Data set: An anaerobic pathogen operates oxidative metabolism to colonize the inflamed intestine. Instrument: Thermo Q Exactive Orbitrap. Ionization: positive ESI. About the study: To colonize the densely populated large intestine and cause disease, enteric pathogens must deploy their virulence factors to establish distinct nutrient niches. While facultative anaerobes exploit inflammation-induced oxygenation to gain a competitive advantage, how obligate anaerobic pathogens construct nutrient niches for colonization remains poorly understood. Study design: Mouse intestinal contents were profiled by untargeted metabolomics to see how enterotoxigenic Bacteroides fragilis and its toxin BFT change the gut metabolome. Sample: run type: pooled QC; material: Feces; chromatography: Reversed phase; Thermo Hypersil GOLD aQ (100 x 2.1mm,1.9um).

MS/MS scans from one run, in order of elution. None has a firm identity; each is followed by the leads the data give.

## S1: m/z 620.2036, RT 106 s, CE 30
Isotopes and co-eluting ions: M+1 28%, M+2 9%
strong (>30%): 97.0286 [C5H5O2+] 115.0390 [C5H7O3+] 133.0496 [C5H9O4+] 171.0289 [C7H7O5+] 189.0394 [C7H9O6+] 265.0918 [C10H17O8+]
medium (5-30%): 57.0339 [C3H5O+] 69.0335 [C4H5O+] 73.0284 [C3H5O2+] 85.0289 [C4H5O2+] 99.0444 [C5H7O2+] 143.0342 [C6H7O4+] 145.0498 [C6H9O4+] 157.0498 [C7H9O4+] 169.0494 [C8H9O4+] 187.0597 [C8H11O5+] 207.0500 [C7H11O7+] 211.0603 [C10H11O5+] 229.0708 [C10H13O6+] 247.0815 [C10H15O7+]
weak (<5%): 55.0184 61.0287 71.0128 87.0447 103.0391 109.0284 [C6H5O2+] 139.0392 161.0452
Interpretation: Likely formula C22H34O19 ([M+NH4]+, ion C22H38NO19+). Estimated probability 0.85.
Candidates for C22H34O19 [M+NH4]+, with the chance of each: Ribocitrin, O=C(O)CCC(CC(=O)O)(OC1OC(CO)C(OC2OC(CO)C(O)C2OC2OC(CO)C(O)C2O)C1O)C(=O)O, p=0.43; O=C(O)CCC(CC(=O)O)(OC1OC(CO)C(OC2OC(CO)C(O)C2O)C1OC1OC(CO)C(O)C1O)C(=O)O, p=0.11; other, p=0.46

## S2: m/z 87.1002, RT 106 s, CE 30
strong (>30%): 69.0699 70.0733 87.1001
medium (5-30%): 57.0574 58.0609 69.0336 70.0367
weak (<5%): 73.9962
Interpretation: Losses from the precursor: NH3 to 70.0733.

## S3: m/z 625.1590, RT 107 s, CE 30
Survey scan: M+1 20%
strong (>30%): 287.0738 [C10H16NaO8+] 419.1161 [C15H24NaO12+] 625.1588 [precursor]
medium (5-30%): 155.0315 [C5H8NaO4+] 305.0845 [C10H18NaO9+] 437.1266 [C15H26NaO13+]
weak (<5%): 70.0651 84.0815 85.0288 97.9040 121.9225 136.9149 156.0396 229.0317 287.0445 419.0511 459.0174 493.1144
Interpretation: Likely formula C22H34O19 ([M+Na]+, ion C22H34NaO19+). Class: Organooxygen compounds. Estimated probability 0.82.
Candidates for C22H34O19 [M+Na]+, with the chance of each: Ribocitrin, O=C(O)CCC(CC(=O)O)(OC1OC(CO)C(OC2OC(CO)C(O)C2OC2OC(CO)C(O)C2O)C1O)C(=O)O, p=0.46; O=C(O)CCC(CC(=O)O)(OC1OC(CO)C(OC2OC(CO)C(O)C2O)C1OC1OC(CO)C(O)C1O)C(=O)O, p=0.18; other, p=0.36

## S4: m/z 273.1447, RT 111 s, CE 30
strong (>30%): 84.0813 [C5H10N+] 86.0969 [C5H12N+] 273.1445 [precursor]
medium (5-30%): 70.0652 [C4H8N+] 72.0808 [C4H10N+] 84.0449 [C4H6NO+] 85.0844 114.0663 116.0708 [C5H10NO2+] 165.1024 [C9H13N2O+] 175.1192 177.1021 [C10H13N2O+] 197.1283 [C10H17N2O2+] 219.1132 [C12H15N2O2+] 237.1234 [C12H17N2O3+] 250.1751 255.1338 [C12H19N2O4+] 264.1509
weak (<5%): 60.0559 83.0607 [C4H7N2+] 147.0916 [C9H11N2+] 157.1339 [C8H17N2O+] 158.0932 163.0868 [C9H11N2O+] 176.1222 191.1181 [C11H15N2O+] 195.1130 [C10H15N2O2+] 255.0988
Interpretation: Likely formula C12H20N2O5 ([M+H]+, ion C12H21N2O5+). A better scan would help confirm this. Estimated probability 0.92. The spectrum may be mixed.

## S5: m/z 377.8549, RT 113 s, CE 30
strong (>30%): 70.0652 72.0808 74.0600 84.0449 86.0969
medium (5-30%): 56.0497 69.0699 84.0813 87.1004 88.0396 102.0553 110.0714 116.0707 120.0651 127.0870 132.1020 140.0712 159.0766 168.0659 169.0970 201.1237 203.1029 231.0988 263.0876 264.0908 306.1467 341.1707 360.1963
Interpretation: Small ions: 169.0970 C8H13N2O2+, 168.0659 C8H10NO3+, 159.0766 C6H11N2O3+, 140.0712 C7H10NO2+, 132.1020 C6H14NO2+, 127.0870 C6H11N2O+, 120.0651 C4H10NO3+, 116.0707 C5H10NO2+, 110.0714 C5H8N3+, 102.0553 C4H8NO2+, 88.0396 C3H6NO2+, 86.0969 C5H12N+, 84.0813 C5H10N+, 84.0449 C4H6NO+, 74.0600 C3H8NO+, 72.0808 C4H10N+, 70.0652 C4H8N+, 69.0699 C5H9+, 56.0497 C3H6N+. Often a marker: 110.0714 (histidine immonium), 86.0969 (leucine or isoleucine immonium), 84.0813 (lysine or pipecolate immonium); isomers are possible.

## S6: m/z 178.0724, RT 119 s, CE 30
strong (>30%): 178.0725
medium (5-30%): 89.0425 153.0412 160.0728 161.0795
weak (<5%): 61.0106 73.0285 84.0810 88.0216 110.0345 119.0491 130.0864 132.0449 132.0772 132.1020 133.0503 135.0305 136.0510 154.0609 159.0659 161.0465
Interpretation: Losses from the precursor: NH3 to 161.0465, CH3NO to 133.0503. Small ions: 135.0305 C5H3N4O+, 130.0864 C6H12NO2+, 110.0345 C4H4N3O+, 84.0810 C5H10N+, 73.0285 C3H5O2+.

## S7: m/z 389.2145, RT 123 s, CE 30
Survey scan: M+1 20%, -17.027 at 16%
strong (>30%): 389.2146 [precursor]
medium (5-30%): 60.0560 70.0652 [C4H8N+] 84.0812 [C5H10N+] 86.0969 [C5H12N+] 112.0870 [C5H10N3+] 116.0704 [C5H10NO2+] 130.0500 [C5H8NO3+] 147.0765 [C5H11N2O3+] 175.1192 [C6H15N4O2+] 201.0987 [C7H13N4O3+] 273.1191 [C10H17N4O5+] 290.1458 [C10H20N5O5+]
weak (<5%): 72.0807 [C4H10N+] 84.0447 [C4H6NO+] 101.0710 [C4H9N2O+] 102.0549 [C4H8NO2+] 115.0865 [C5H11N2O+] 157.1086 [C6H13N4O+] 183.1246 [C8H15N4O+] 185.0917 [C8H13N2O3+] 197.1276 [C8H15N5O+•] 215.1393 [C10H19N2O3+] 227.1151 [C11H17NO4+•] 255.1082 [C10H15N4O4+] 272.1358 [C10H18N5O4+] 371.1950 372.1865
Interpretation: [M+H]+ of C15H28N6O6; a weak lead is Arg-Asp-Val, CC(C)C(NC(=O)C(CC(=O)O)NC(=O)C(N)CCCN=C(N)N)C(=O)O or something close to it. Estimated probability 0.52.
Candidates for C15H28N6O6 [M+H]+, with the chance of each: Arg-Asp-Val, CC(C)C(NC(=O)C(CC(=O)O)NC(=O)C(N)CCCN=C(N)N)C(=O)O, p=0.32; other, p=0.68

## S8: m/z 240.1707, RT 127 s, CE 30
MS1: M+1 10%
strong (>30%): 72.0808 [C4H10N+] 183.0846 240.1712 [precursor]
medium (5-30%): 70.0652 [C4H8N+] 82.0656 [C5H8N+] 84.0450 [C4H6NO+] 84.0813 [C5H10N+] 136.0759 [C8H10NO+] 137.0796 165.0549 166.0582 179.1546 [C11H19N2+] 182.0817 194.1006 196.1814 [C11H22N3+] 223.1438 [C12H19N2O2+]
weak (<5%): 56.0498 86.0967 110.0966 [C7H12N+] 120.0808 [C8H10N+] 125.1072 129.1021 [C6H13N2O+] 130.0872 152.0708 180.0686 181.0980 222.0769 223.1199
Interpretation: Best ion formula, uncertain: C12H22N3O2+. Estimated probability 0.87.

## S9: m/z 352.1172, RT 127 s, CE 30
strong (>30%): 84.0813 [C5H10N+] 104.0532 [C4H10NS+] 150.0585 [C5H12NO2S+] 175.0721 [C6H11N2O4+] 203.0662 [C7H11N2O5+] 261.0904 [C10H17N2O4S+] 334.1071 [C12H20N3O6S+]
medium (5-30%): 56.0497 [C3H6N+] 60.0446 [C2H6NO+] 70.0287 [C3H4NO+] 70.0651 [C4H8N+] 72.0808 [C4H10N+] 84.0446 [C4H6NO+] 86.0965 [C5H12N+] 110.0710 [C5H8N3+] 116.0699 [C5H10NO2+] 129.0665 [C5H9N2O2+] 130.0498 [C5H8NO3+] 133.0318 [C5H9O2S+] 143.0821 [C6H11N2O2+] 156.0767 [C6H10N3O2+] 157.0610 [C6H9N2O3+] 167.0813 [C8H11N2O2+] 173.0742 [C7H13N2OS+] 190.1436 [C9H20NO3+] 237.0900 [C8H17N2O4S+] 288.1022 [C11H18N3O4S+] 352.1140 [precursor]
Interpretation: [M+H]+ of C12H21N3O7S; a weak lead is Asp-Ser-Met, CSCCC(NC(=O)C(CO)NC(=O)C(N)CC(=O)O)C(=O)O or something close to it. Estimated probability 0.51.
Candidates for C12H21N3O7S [M+H]+, with the chance of each: Asp-Ser-Met, CSCCC(NC(=O)C(CO)NC(=O)C(N)CC(=O)O)C(=O)O, p=0.26; other, p=0.74

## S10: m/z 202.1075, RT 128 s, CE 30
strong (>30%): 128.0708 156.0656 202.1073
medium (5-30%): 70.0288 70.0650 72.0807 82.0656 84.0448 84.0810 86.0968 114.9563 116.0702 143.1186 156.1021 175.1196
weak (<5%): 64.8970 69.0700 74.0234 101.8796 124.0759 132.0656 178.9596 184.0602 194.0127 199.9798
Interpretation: Losses from the precursor: C2H6O to 156.0656. Small ions: 156.1021 C8H14NO2+, 156.0656 C7H10NO3+, 128.0708 C6H10NO2+, 116.0702 C5H10NO2+, 86.0968 C5H12N+, 84.0810 C5H10N+, 84.0448 C4H6NO+, 82.0656 C5H8N+, 72.0807 C4H10N+, 70.0650 C4H8N+, 70.0288 C3H4NO+. Often a marker: 86.0968 (leucine or isoleucine immonium), 84.0448 (glutamate or glutamine fragment); isomers are possible. The spectrum may be mixed.

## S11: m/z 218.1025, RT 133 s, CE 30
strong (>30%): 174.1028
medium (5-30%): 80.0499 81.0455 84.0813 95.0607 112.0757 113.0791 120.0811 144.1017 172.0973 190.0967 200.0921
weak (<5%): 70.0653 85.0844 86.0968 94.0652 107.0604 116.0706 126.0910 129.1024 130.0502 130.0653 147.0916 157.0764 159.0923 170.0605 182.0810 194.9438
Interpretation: Small ions: 174.1028 C10H12N3+, 172.0973 C8H14NO3+, 144.1017 C7H14NO2+, 112.0757 C6H10NO+, 95.0607 C5H7N2+, 84.0813 C5H10N+, 80.0499 C5H6N+. The spectrum may be mixed.

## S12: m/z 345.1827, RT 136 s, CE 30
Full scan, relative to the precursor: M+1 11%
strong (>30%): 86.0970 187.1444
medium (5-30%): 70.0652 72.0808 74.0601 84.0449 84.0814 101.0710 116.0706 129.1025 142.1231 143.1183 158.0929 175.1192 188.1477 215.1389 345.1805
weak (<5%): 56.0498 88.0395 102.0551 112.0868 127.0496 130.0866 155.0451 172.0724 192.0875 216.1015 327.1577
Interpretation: Small ions: 143.1183 C7H15N2O+, 142.1231 C8H16NO+, 129.1025 C6H13N2O+, 116.0706 C5H10NO2+, 101.0710 C4H9N2O+, 86.0970 C5H12N+, 84.0449 C4H6NO+, 74.0601 C3H8NO+, 72.0808 C4H10N+, 70.0652 C4H8N+. Often a marker: 86.0970 (leucine or isoleucine immonium), 70.0652 (proline immonium); isomers are possible.

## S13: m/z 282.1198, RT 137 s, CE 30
strong (>30%): 70.0652 [C4H8N+] 150.0777 [C6H8N5+] 282.1188 [precursor]
medium (5-30%): 72.0808 [C4H10N+] 84.0813 [C5H10N+] 110.0712 [C5H8N3+] 116.0705 [C5H10NO2+] 152.0818 166.0723 [C6H8N5O+] 194.1290 [C10H16N3O+] 200.0857 213.1242
weak (<5%): 57.0336 60.0446 66.9582 71.0687 86.0970 106.9222 114.0663 115.0390 129.1024 [C6H13N2O+] 130.0862 175.9325 195.0791 225.8733 236.1404 240.1364
Interpretation: Best ion formula, uncertain: C11H16N5O4+. Estimated probability 0.73. The spectrum may be mixed.

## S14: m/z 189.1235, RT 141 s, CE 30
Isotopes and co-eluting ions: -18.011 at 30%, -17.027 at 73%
strong (>30%): 86.0969 [C5H12N+] 143.1264
medium (5-30%): 56.9651 84.0813 [C5H10N+] 84.9602 85.0288 [C4H5O2+] 86.0604 [C4H8NO+] 107.0494 [C7H7O+] 126.0553 [C6H8NO2+] 129.1022 [C6H13N2O+] 131.0890 139.0026 144.1022 [C7H14NO2+] 189.1217 [precursor]
weak (<5%): 90.1105 102.9708 126.0917 130.0864 [C6H12NO2+] 142.1229 161.0486
Interpretation: Likely formula C8H16N2O3 ([M+H]+, ion C8H17N2O3+). Estimated probability 0.87.
Candidates for C8H16N2O3 [M+H]+, with the chance of each: Gly-Ile, CCC(C)C(NC(=O)CN)C(=O)O, p=0.10; other, p=0.90

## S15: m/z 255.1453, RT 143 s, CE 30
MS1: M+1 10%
strong (>30%): 255.1454 [precursor]
medium (5-30%): 150.1028 [C8H12N3+] 152.1184 [C8H14N3+] 168.1134 [C8H14N3O+] 195.1244 [C9H15N4O+] 213.1349 [C9H17N4O2+] 237.1349 [C11H17N4O2+]
weak (<5%): 70.0653 72.0808 84.0814 [C5H10N+] 98.0716 [C4H8N3+] 110.0713 114.0912 116.0704 120.0808 126.0550 [C6H8NO2+] 130.0864 169.1444 178.0973 [C9H12N3O+] 211.1561 [C10H19N4O+]
Interpretation: Likely formula C11H18N4O3 ([M+H]+, ion C11H19N4O3+). A better scan would help confirm this. Estimated probability 0.92.

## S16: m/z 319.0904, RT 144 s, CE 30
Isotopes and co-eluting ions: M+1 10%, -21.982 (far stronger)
strong (>30%): 319.0910 [precursor]
medium (5-30%): 70.0652 [C4H8N+] 72.0805 [C4H10N+] 84.0814 [C5H10N+] 86.0966 [C5H12N+] 152.0455 156.0269 [C4H7NNaO4+] 204.0632 [C9H11NNaO3+]
weak (<5%): 70.0286 [C3H4NO+] 73.0843 84.0450 [C4H6NO+] 110.0711 114.0662 116.0706 [C5H10NO2+] 120.0648 [C4H10NO3+] 120.0800 [C8H10N+] 121.0645 [C8H9O+] 129.1022 [C6H13N2O+] 130.0861 [C6H12NO2+] 157.0480 [C5H10NaO4+] 158.1174 212.2523 227.7736 230.1212 263.7493 274.0713 301.1010 302.0658
Interpretation: Best ion formula, uncertain: C13H16N2NaO6+. Estimated probability 0.51.

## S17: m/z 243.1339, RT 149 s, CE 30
strong (>30%): 127.0503 [C5H7N2O2+] 243.1340 [precursor]
medium (5-30%): 99.0443 [C5H7O2+] 117.0546 [C5H9O3+] 207.1126 [C11H15N2O2+] 225.1231 [C11H17N2O3+]
weak (<5%): 60.0447 69.0336 70.0652 71.0491 73.0284 81.0342 [C5H5O+] 84.0812 86.0968 110.0239 110.0713 135.0913 161.1078 163.0863 165.1021 177.1027 181.0971 189.1028
Interpretation: Likely formula C11H18N2O4 ([M+H]+, ion C11H19N2O4+). Estimated probability 0.74. The spectrum may be mixed.
Candidates for C11H18N2O4 [M+H]+, with the chance of each: CC1=CN(C2CC(O)C(CO)O2)C(=O)NC1C, p=0.11; other, p=0.89

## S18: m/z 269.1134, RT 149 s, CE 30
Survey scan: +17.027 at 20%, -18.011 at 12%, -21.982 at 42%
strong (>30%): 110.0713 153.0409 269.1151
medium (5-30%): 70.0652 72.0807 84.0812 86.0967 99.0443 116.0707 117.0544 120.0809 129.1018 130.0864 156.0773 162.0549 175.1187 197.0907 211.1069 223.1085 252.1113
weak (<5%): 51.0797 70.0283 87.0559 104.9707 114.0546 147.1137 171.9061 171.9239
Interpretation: The ion is C12H17N2O5+. Another ion of the same compound would help confirm this.

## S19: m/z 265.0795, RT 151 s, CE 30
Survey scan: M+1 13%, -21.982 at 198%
strong (>30%): 265.0797 [precursor]
medium (5-30%): 149.0323 [C5H6N2NaO2+]
weak (<5%): 56.0497 70.0285 70.0653 [C4H8N+] 72.0807 [C4H10N+] 84.0449 84.0812 [C5H10N+] 86.0968 [C5H12N+] 88.0758 110.0713 118.0863 [C5H12NO2+] 122.0706 139.0368 [C5H8NaO3+] 147.1129 150.0577 219.0774 219.1129 247.0733 247.1076 254.1614
Interpretation: [M+Na]+ of C10H14N2O5; probably Thymidine, Cc1cn(C2CC(O)C(CO)O2)c(=O)[nH]c1=O or a near isomer. Estimated probability 0.73.
Candidates for C10H14N2O5 [M+Na]+, with the chance of each: Thymidine, Cc1cn(C2CC(O)C(CO)O2)c(=O)[nH]c1=O, p=0.47; Cc1cn(C2OCC(O)C2CO)c(=O)nc1O, p=0.04; other, p=0.49
